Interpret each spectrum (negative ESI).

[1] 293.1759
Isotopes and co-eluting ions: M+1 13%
{73.914(11); 96.959(13); 112.985(16); 139.942(11); 163.003(17); 167.070(13) C9H11O3- loss of C8H14O; 182.100(11); 191.071(17) C11H11O3- loss of C6H14O; 193.087(15) C11H13O3- loss of C6H12O; 193.158(13); 193.236(11); 220.147(23) C14H20O2-•; 221.155(65) C14H21O2- loss of C3H4O2; 229.195(12); 235.150(12); 236.105(100) C13H16O4-•; 237.077(13); 242.297(12); 249.187(12); 251.755(12); 274.880(15); 293.178(91) C17H25O4- (precursor)}
Call: C17H25O4-; most likely C17H26O4 as [M-H]-. No structure assigned. Elutes at 1.3 min. Energy setting: 30.

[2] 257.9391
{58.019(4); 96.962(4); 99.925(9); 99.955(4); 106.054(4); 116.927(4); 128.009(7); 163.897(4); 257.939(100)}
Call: Likely inorganic or metal-containing ion. Elutes at 1.3 min. Energy setting: 30.

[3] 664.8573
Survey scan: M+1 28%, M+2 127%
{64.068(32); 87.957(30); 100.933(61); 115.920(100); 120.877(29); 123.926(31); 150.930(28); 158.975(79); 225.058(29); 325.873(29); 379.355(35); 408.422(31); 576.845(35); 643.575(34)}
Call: Likely inorganic or metal-containing ion. Elutes at 1.3 min. Energy setting: 30.

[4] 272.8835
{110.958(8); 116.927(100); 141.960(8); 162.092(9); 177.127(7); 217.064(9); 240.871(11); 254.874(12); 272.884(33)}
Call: Likely inorganic or metal-containing ion. Elutes at 1.3 min. Energy setting: 30.

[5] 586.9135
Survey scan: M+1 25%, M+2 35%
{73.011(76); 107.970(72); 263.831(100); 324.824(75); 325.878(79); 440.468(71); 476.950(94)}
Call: Likely inorganic or metal-containing ion. Elutes at 1.3 min. Energy setting: 30.

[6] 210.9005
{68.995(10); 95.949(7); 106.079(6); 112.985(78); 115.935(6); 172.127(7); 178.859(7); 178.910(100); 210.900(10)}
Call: Likely inorganic or metal-containing ion. The spectrum may be mixed. Elutes at 1.3 min. Energy setting: 30.

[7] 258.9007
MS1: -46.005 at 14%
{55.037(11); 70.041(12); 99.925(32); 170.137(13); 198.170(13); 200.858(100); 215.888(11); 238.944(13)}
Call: Likely inorganic or metal-containing ion. Elutes at 1.4 min. Energy setting: 30.

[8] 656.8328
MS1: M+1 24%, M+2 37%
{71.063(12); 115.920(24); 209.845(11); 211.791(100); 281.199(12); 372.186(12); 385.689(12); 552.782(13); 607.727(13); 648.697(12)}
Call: Likely inorganic or metal-containing ion. Elutes at 1.4 min. Energy setting: 30.

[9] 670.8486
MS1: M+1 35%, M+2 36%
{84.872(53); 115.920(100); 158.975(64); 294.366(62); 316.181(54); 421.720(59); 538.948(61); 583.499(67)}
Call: Likely inorganic or metal-containing ion. Elutes at 1.4 min. Energy setting: 30.

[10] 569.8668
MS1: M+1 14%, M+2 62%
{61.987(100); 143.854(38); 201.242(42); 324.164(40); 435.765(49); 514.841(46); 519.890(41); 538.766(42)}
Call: Likely inorganic or metal-containing ion. Elutes at 1.4 min. Energy setting: 30.

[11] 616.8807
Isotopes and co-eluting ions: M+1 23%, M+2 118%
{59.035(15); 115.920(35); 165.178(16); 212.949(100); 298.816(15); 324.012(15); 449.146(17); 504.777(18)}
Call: Likely inorganic or metal-containing ion. Elutes at 1.4 min. Energy setting: 30.

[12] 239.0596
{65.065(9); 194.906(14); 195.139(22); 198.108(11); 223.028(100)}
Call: Formula candidates: C8H15O6S-, score 0.42. The spectrum may be mixed. Elutes at 1.4 min. Energy setting: 30.

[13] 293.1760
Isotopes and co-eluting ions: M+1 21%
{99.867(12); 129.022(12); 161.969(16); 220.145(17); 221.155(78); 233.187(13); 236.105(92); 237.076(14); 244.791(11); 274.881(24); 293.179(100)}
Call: Formula candidates: C17H25O4-, score 0.69. If right, neutral C15H22O2, [M+CH3COO]-. Elutes at 1.4 min. Energy setting: 30.

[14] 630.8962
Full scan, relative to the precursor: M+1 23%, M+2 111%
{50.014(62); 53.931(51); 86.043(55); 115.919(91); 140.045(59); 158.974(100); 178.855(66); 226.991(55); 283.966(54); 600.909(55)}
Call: Likely inorganic or metal-containing ion. Elutes at 1.4 min. Energy setting: 30.

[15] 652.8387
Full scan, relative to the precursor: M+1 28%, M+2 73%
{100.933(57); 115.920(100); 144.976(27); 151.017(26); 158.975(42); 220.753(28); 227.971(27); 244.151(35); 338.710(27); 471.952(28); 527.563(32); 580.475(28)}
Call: Likely inorganic or metal-containing ion. Elutes at 1.4 min. Energy setting: 30.

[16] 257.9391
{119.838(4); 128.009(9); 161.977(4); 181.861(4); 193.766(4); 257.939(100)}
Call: Likely inorganic or metal-containing ion. Elutes at 1.4 min. Energy setting: 30.

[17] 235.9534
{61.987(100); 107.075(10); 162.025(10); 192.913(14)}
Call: Likely inorganic or metal-containing ion. Elutes at 1.5 min. Energy setting: 30.

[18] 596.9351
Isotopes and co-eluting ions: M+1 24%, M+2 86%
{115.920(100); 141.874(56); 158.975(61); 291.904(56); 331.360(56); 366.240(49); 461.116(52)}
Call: Likely inorganic or metal-containing ion. Elutes at 1.5 min. Energy setting: 30.

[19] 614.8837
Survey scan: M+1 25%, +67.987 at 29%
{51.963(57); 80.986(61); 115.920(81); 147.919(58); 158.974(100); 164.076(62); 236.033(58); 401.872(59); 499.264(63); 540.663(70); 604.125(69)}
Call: Likely inorganic or metal-containing ion. Elutes at 1.5 min. Energy setting: 30.

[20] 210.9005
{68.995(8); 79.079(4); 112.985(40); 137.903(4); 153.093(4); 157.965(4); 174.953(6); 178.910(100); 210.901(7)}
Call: Likely inorganic or metal-containing ion. The spectrum may be mixed. Elutes at 1.5 min. Energy setting: 30.

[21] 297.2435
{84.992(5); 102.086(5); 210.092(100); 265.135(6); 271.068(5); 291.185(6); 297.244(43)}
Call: Best ion formula, uncertain: C18H33O3-. The spectrum may be mixed. Elutes at 1.5 min. Energy setting: 30.

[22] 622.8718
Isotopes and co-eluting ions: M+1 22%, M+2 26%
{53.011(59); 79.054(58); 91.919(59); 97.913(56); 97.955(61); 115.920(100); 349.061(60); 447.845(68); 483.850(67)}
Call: Likely inorganic or metal-containing ion. Elutes at 1.5 min. Energy setting: 30.

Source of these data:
Instrument: Thermo Q Exactive HF-X Orbitrap
Study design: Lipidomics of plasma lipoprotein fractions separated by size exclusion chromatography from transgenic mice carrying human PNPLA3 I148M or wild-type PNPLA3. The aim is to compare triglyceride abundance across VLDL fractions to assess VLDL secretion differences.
Sample metadata: run type: pooled QC; method: reversed phase C30, polarity switching; material: Blood (plasma); sample source: Plasma VLDL Fraction; chromatography: Reversed phase; Thermo Accucore C30 (150 x 2.1 mm, 2.6 µm)
Title: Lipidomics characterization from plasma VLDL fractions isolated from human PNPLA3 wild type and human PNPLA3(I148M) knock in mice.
